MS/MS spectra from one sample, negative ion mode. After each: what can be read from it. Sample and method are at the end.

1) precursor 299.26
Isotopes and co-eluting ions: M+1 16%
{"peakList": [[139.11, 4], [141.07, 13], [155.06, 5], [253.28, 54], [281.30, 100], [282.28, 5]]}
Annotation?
Best ion formula, uncertain: C18H35O3-. A better scan would help confirm this. Retention time: 95.3 min. Collision energy 35.

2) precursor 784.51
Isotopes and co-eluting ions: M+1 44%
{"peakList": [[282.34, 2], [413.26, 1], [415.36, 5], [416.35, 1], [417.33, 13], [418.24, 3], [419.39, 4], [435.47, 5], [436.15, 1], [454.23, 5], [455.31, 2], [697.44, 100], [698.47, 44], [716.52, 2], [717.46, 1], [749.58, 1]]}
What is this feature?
A weak lead: PS 36:3, C42H76NO10P, [M-H]-. A better scan would help confirm this. (p = 0.67). Retention time: 94.7 min. Collision energy 35.

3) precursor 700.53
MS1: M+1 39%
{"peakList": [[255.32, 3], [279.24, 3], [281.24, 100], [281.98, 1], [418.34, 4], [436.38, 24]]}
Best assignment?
Best ion formula, uncertain: C39H75NO7P-. Retention time: 94.9 min. Collision energy 35.

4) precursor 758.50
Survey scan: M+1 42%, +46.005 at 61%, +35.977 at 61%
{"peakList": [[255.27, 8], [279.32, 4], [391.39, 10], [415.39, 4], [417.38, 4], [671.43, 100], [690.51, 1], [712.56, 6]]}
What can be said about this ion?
Best ion formula, uncertain: C40H73NO10P-. (p = 0.55). Retention time: 93.6 min. Collision energy 35.

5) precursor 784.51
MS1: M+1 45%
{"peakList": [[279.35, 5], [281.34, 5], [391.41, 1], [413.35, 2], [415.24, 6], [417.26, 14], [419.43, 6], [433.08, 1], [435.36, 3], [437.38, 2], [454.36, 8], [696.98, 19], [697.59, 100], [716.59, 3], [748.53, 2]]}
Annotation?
Best ion formula, uncertain: C42H75NO10P-. A better scan would help confirm this. Retention time: 94.8 min. Collision energy 35.

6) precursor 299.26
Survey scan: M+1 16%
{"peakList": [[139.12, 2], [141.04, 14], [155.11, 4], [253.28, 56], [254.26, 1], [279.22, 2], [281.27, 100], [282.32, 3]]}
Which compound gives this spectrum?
Best ion formula, uncertain: C18H35O3-. A better scan would help confirm this. Retention time: 95.3 min. Collision energy 35.

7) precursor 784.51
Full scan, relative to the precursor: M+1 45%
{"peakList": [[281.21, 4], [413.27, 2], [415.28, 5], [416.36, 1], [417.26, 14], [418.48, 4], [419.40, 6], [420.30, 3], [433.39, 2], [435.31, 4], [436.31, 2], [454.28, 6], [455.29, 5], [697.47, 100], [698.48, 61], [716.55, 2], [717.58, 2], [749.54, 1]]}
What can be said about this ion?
Best ion formula, uncertain: C42H75NO10P-. A better scan would help confirm this. Retention time: 94.6 min. Collision energy 35.

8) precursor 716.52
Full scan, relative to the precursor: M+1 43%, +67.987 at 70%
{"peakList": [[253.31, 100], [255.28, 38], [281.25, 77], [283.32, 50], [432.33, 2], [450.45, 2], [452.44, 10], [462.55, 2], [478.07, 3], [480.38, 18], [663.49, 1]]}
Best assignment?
Best ion formula, uncertain: C39H75NO8P-. (p = 0.57). Retention time: 93.3 min. Collision energy 35.

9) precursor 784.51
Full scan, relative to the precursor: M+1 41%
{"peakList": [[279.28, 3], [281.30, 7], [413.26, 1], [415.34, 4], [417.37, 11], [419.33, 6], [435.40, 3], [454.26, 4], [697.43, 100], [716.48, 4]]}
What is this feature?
A weak lead: PE 36:4, C41H74NO8P, [M+HCOO]-. (p = 0.69). Retention time: 92.5 min. Collision energy 35.

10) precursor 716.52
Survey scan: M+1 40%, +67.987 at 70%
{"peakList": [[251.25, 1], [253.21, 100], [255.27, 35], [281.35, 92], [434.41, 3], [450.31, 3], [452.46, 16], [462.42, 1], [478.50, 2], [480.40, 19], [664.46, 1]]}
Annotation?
Best ion formula, uncertain: C39H75NO8P-. (p = 0.52). Retention time: 92.8 min. Collision energy 35.

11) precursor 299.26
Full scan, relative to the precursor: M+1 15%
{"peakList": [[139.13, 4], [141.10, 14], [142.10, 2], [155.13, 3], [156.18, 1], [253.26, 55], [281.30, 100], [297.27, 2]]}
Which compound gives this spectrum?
Best ion formula, uncertain: C18H35O3-. A better scan would help confirm this. Retention time: 95.6 min. Collision energy 35.

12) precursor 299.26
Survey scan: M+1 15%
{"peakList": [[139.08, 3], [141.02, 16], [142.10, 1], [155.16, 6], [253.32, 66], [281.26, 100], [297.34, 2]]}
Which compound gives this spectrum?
Best ion formula, uncertain: C18H35O3-. A better scan would help confirm this. Retention time: 95.6 min. Collision energy 35.

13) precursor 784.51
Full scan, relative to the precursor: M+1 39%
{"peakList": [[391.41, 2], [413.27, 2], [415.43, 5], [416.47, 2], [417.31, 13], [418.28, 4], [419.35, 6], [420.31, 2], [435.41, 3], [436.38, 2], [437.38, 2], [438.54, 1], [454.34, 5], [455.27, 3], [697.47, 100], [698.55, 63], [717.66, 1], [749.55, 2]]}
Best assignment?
Best ion formula, uncertain: C42H75NO10P-. Retention time: 94.6 min. Collision energy 35.

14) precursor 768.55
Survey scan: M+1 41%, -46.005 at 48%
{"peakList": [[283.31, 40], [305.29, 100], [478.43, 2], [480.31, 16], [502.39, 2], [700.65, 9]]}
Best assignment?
Best ion formula, uncertain: C43H79NO8P-. Retention time: 95.3 min. Collision energy 35.

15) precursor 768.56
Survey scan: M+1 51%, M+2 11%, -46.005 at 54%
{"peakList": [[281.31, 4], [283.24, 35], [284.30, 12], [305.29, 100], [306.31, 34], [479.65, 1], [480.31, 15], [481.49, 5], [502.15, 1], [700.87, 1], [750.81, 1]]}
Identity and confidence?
Best ion formula, uncertain: C43H79NO8P-. Retention time: 95.1 min. Collision energy 35.

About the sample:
Listed for the study as a whole: food metagenome, blank sample
Acquired on: LTQ-FT (Thermo Fisher Scientific)
Run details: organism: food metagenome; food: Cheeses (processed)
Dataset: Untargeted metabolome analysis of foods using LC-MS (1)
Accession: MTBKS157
